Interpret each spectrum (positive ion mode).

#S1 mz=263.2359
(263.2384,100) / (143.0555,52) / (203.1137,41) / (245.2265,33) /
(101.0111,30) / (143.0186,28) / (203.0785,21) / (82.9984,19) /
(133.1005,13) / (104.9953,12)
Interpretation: Ion formula probably C18H31O+. Much of the strong signal is not assigned to this ion. Retention time: 4.1 min.

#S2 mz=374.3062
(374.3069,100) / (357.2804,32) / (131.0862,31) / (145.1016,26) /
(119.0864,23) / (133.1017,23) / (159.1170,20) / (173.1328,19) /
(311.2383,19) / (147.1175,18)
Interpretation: Ion formula probably C24H40NO2+. Retention time: 4.2 min.
Peaks: 119.0864: C9H11+; 131.0862: C10H11+; 133.1017: C10H13+; 145.1016: C11H13+; 147.1175: C11H15+; 159.1170: C12H15+; 173.1328: C13H17+; 311.2383: C22H31O+ (C2H9NO lost); 357.2804: C24H37O2+ (NH3 lost); 374.3069: precursor

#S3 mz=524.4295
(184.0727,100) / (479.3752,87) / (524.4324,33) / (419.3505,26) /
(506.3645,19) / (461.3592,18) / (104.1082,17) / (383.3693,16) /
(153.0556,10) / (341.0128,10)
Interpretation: Mass differences fit C2H7N to 479.3752. Fragments with one fitting formula: 153.0556 C8H9O3+. Retention time: 4.2 min.

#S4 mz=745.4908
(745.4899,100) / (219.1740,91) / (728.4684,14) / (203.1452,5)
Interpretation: [M+NH4]+ of C44H61N3O6; best candidate, uncertain: CC(C)(C)c1cc(Cn2c(=O)n(Cc3cc(C(C)(C)C)c(O)c(C(C)(C)C)c3)c(=O)n(Cc3cc(C(C)(C)C)c(O)c(C(C)(C)C)c3)c2=O)ccc1O. Likely class: Benzene and substituted derivatives. Retention time: 4.2 min.
Structure candidates for C44H61N3O6 [M+NH4]+, most likely first: 0.67 CC(C)(C)c1cc(Cn2c(=O)n(Cc3cc(C(C)(C)C)c(O)c(C(C)(C)C)c3)c(=O)n(Cc3cc(C(C)(C)C)c(O)c(C(C)(C)C)c3)c2=O)ccc1O; 0.33 not listed
Peaks: 219.1740: C15H23O+; 728.4684: C44H62N3O6+ (NH3 lost); 745.4899: precursor

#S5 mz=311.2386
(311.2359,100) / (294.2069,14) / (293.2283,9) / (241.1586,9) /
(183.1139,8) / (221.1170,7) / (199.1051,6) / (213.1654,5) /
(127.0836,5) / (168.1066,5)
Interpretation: Mass differences fit H2O to 293.2283. Retention time: 4.2 min.

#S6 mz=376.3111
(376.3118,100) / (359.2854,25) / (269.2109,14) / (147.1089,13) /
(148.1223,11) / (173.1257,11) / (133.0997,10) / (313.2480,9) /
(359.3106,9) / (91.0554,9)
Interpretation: Mass differences fit NH3 to 359.2854. Retention time: 4.3 min.

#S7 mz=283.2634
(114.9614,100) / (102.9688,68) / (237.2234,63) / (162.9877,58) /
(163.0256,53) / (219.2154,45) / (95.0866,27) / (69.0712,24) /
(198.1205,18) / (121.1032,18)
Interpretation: Mass differences fit C2H6O to 237.2234. Retention time: 4.3 min.

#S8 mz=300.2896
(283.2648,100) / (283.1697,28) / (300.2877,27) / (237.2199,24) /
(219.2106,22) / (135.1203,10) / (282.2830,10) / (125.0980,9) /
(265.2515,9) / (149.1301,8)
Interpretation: Ion formula probably C18H38NO2+. The call may need more than this one scan. Retention time: 4.3 min.
Peaks: 219.2106: C16H27+ (C2H11NO2 lost); 283.2648: C18H35O2+ (NH3 lost); 300.2877: precursor

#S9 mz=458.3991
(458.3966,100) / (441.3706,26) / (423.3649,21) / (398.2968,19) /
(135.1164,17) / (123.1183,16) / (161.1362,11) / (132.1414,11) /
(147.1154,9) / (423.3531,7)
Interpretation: Mass differences fit H2O + NH3 to 423.3649. Fragments with one fitting formula: 135.1164 C10H15+. Retention time: 4.3 min.

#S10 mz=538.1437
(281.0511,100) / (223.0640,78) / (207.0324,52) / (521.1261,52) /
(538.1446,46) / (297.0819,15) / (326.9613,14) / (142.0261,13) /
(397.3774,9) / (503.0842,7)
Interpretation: Likely siloxane background ion. Retention time: 4.4 min.

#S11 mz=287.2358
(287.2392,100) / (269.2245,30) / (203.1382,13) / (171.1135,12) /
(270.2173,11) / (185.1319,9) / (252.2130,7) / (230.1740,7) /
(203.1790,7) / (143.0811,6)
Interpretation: Ion formula probably C20H31O+. A better scan would help confirm this. Retention time: 4.4 min.

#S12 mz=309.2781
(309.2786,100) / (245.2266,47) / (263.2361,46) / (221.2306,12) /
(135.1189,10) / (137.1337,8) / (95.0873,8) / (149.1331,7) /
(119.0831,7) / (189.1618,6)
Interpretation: C20H37O2+; most likely C20H36O2 as [M+H]+. No structure assigned. Likely class: Fatty Acyls. A better scan would help confirm this. Retention time: 4.5 min.
Peaks: 137.1337: C10H17+; 149.1331: C11H17+; 245.2266: C18H29+ (C2H8O2 lost); 263.2361: C18H31O+ (C2H6O lost); 309.2786: precursor

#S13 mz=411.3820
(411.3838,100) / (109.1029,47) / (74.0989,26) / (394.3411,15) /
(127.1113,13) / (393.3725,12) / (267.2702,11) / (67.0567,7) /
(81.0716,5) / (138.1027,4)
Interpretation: The ion is C26H51O3+. A better scan would help confirm this. Retention time: 4.5 min.

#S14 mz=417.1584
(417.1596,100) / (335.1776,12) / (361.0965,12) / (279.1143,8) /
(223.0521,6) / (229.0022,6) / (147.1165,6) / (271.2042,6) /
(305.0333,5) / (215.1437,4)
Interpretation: [M+H]+ of C19H30O6P2; best candidate, uncertain: CC(C)(C)c1ccc(OP2OCC3(COP(O)OC3)CO2)c(C(C)(C)C)c1. Retention time: 4.5 min.
Structure candidates for C19H30O6P2 [M+H]+, most likely first: 0.67 CC(C)(C)c1ccc(OP2OCC3(COP(O)OC3)CO2)c(C(C)(C)C)c1; 0.33 not listed
Peaks: 147.1165: C11H15+; 215.1437: C15H19O+; 223.0521: C11H12O3P+; 229.0022: C5H11O6P2+; 279.1143: C15H20O3P+; 305.0333: C11H15O6P2+; 335.1776: C19H28O3P+ (H3O3P lost); 361.0965: C15H23O6P2+ (C4H8 lost); 417.1596: precursor

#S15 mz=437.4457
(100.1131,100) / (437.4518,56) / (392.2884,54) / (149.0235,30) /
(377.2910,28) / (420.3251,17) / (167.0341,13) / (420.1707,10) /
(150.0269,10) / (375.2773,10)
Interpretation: Ion formula probably C28H57N2O+. A better scan would help confirm this. Retention time: 4.5 min.

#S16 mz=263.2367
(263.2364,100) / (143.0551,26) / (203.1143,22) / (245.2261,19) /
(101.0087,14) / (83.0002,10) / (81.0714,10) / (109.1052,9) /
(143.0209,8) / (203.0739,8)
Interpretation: The ion is C18H31O+. A better scan would help confirm this. Retention time: 4.5 min.

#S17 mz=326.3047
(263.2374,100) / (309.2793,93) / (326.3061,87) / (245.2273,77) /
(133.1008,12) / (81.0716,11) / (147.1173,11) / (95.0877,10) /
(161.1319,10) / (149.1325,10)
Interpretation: C20H40NO2+; most likely C20H36O2 as [M+NH4]+. No structure assigned. Likely class: Fatty Acyls. Retention time: 4.5 min.
Peaks: 133.1008: C10H13+; 147.1173: C11H15+; 149.1325: C11H17+; 161.1319: C12H17+; 245.2273: C18H29+ (C2H11NO2 lost); 263.2374: C18H31O+ (C2H9NO lost); 309.2793: C20H37O2+ (NH3 lost); 326.3061: precursor

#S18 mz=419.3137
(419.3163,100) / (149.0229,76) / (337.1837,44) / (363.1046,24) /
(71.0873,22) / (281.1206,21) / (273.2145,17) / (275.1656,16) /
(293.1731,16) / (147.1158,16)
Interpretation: Ion formula probably C26H43O4+. Retention time: 4.6 min.

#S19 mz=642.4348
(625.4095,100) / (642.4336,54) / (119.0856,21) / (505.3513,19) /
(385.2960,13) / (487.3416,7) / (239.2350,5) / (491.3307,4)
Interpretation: Mass differences fit NH3 to 625.4095. Fragments with one fitting formula: 119.0856 C9H11+. Retention time: 4.6 min.

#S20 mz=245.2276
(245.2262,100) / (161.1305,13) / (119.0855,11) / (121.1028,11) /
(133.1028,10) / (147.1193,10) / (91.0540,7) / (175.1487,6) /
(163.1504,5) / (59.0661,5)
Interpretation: Fragments with one fitting formula: 119.0855 C9H11+, 91.0540 C7H7+. Commonly read as 91.0540 (benzyl or tropylium), though other structures fit. Retention time: 4.6 min.

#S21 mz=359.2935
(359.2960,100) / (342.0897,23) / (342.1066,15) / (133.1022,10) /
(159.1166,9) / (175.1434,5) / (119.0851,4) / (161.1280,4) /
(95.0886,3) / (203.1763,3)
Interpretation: The ion is C24H39O2+. Another ion of the same compound would help confirm this. Retention time: 4.6 min.

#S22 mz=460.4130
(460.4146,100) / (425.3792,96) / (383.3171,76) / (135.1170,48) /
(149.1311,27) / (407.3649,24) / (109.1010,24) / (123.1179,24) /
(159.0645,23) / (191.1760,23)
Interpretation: Ion formula probably C30H54NO2+. The call may need more than this one scan. Retention time: 4.7 min.
Structure candidates for C30H50O2 [M+NH4]+, most likely first: 0.08 Uvaol, CC1CCC2(CO)CCC3(C)C(=CCC4C5(C)CCC(O)C(C)(C)C5CCC43C)C2C1C; 0.06 Betulin, C=C(C)C1CCC2(CO)CCC3(C)C(CCC4C5(C)CCC(O)C(C)(C)C5CCC43C)C12; 0.04 3-epi-glochidiol, C=C(C)C1CCC2(C)CCC3(C)C(CCC4C5(C)C(O)CC(O)C(C)(C)C5CCC43C)C12; 0.03 11beta-Hydroxylupeol, C=C(C)C1CCC2(C)CCC3(C)C(CC(O)C4C5(C)CCC(O)C(C)(C)C5CCC43C)C12; 0.03 C=C(CO)C1CCC2(C)CCC3(C)C(CCC4C5(C)CCCC(C)(CO)C5CCC43C)C12; 0.76 not listed
Peaks: 109.1010: C8H13+; 123.1179: C9H15+; 135.1170: C10H15+; 425.3792: C30H49O+ (H2O + NH3 lost); 460.4146: precursor

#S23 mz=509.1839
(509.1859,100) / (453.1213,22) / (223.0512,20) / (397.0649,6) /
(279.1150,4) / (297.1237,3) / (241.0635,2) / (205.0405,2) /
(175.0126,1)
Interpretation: Likely metal adduct ion. Retention time: 4.7 min.

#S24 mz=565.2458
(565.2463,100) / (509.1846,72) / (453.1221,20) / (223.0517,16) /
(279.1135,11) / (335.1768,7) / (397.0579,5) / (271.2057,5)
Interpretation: Ion formula probably C29H43O7P2+. Retention time: 4.7 min.
Peaks: 223.0517: C11H12O3P+; 271.2057: C19H27O+; 279.1135: C8H25O6P2+; 453.1221: C21H27O7P2+; 509.1846: C25H35O7P2+ (C4H8 lost); 565.2463: precursor

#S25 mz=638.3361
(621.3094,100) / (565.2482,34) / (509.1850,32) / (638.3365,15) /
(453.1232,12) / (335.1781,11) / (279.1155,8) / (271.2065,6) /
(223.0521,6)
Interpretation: Ion formula probably C33H54NO7P2+. Retention time: 4.8 min.
Structure candidates for C33H50O7P2 [M+NH4]+, most likely first: 0.39 CC(C)(C)c1ccc(OP2OCC3(CO2)COP(=O)(Oc2ccc(C(C)(C)C)cc2C(C)(C)C)OC3)c(C(C)(C)C)c1; 0.61 not listed
Peaks: 223.0521: C11H12O3P+; 271.2065: C19H27O+; 279.1155: C15H20O3P+; 335.1781: C19H28O3P+; 453.1232: C21H27O7P2+; 509.1850: C25H35O7P2+; 565.2482: C29H43O7P2+ (C4H11N lost); 621.3094: C33H51O7P2+ (NH3 lost); 638.3365: precursor

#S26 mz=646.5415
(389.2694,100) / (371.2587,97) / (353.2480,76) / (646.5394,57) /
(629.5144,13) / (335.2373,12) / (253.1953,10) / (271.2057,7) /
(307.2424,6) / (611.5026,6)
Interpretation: Ion formula probably C40H72NO5+. Retention time: 4.8 min.
Peaks: 253.1953: C19H25+; 271.2057: C19H27O+; 307.2424: C23H31+; 335.2373: C24H31O+; 353.2480: C24H33O2+; 389.2694: C24H37O4+; 611.5026: C40H67O4+ (H2O + NH3 lost); 629.5144: C40H69O5+ (NH3 lost); 646.5394: precursor

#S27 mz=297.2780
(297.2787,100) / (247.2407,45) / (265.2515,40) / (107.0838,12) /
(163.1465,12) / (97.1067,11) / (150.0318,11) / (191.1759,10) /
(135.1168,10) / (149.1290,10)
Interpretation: The ion is C19H37O2+. Retention time: 4.8 min.

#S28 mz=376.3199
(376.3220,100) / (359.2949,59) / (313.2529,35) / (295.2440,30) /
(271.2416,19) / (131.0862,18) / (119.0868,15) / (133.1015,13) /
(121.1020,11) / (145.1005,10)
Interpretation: Ion formula probably C24H42NO2+. Another ion of the same compound would help confirm this. Retention time: 4.8 min.
Peaks: 119.0868: C9H11+; 121.1020: C9H13+; 131.0862: C10H11+; 133.1015: C10H13+; 145.1005: C11H13+; 271.2416: C20H31+; 295.2440: C22H31+ (C2H11NO2 lost); 313.2529: C22H33O+ (C2H9NO lost); 359.2949: C24H39O2+ (NH3 lost); 376.3220: precursor

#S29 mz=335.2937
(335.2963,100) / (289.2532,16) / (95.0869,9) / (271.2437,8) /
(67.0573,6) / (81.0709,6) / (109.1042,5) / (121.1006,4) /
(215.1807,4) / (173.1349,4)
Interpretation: Probably FA 20:3 ethyl ester, C22H38O2, as [M+H]+. Retention time: 4.9 min.

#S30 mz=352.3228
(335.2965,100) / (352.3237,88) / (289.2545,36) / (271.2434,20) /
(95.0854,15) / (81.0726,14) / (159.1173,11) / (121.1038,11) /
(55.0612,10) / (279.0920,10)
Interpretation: Mass differences fit NH3 to 335.2965. Fragments with one fitting formula: 95.0854 C7H11+. Retention time: 4.9 min.

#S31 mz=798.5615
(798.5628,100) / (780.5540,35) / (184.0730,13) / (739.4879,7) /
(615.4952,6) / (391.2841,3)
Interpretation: C44H81NO9P+; most likely C44H80NO9P as [M+H]+. No structure assigned. Likely class: Glycerophospholipids. Retention time: 5.0 min.
Peaks: 184.0730: C5H15NO4P+; 391.2841: C24H39O4+; 780.5540: C44H79NO8P+ (H2O lost); 798.5628: precursor

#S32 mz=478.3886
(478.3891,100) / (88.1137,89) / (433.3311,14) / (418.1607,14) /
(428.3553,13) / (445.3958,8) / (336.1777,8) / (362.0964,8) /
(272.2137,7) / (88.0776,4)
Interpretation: Ion formula probably C29H52NO4+. A better scan would help confirm this. Retention time: 5.0 min.

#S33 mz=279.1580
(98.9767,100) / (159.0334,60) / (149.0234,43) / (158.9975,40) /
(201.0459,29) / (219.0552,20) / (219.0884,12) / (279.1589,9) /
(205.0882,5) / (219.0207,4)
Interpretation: The ion is C16H23O4+. May be an in-source fragment. Much of the strong signal is not assigned to this ion. Retention time: 5.1 min.

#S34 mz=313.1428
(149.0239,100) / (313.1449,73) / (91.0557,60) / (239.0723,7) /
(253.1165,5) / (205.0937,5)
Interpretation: Likely Benzyl butyl phthalate, CCCCOC(=O)c1ccccc1C(=O)OCc1ccccc1 or a close isomer (C19H20O4, [M+H]+). Likely class: Benzene and substituted derivatives. A better scan would help confirm this. Retention time: 5.1 min.
Structure candidates for C19H20O4 [M+H]+, most likely first: 0.80 Benzyl butyl phthalate, CCCCOC(=O)c1ccccc1C(=O)OCc1ccccc1; 0.20 not listed
Peaks: 149.0239: C8H5O3+; 313.1449: precursor

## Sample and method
Sample: run type: pooled QC; method: positive mode
Study: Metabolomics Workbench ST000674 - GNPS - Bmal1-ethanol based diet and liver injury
Tags: Metabolomics Workbench, ST000674, MS analysis
MassIVE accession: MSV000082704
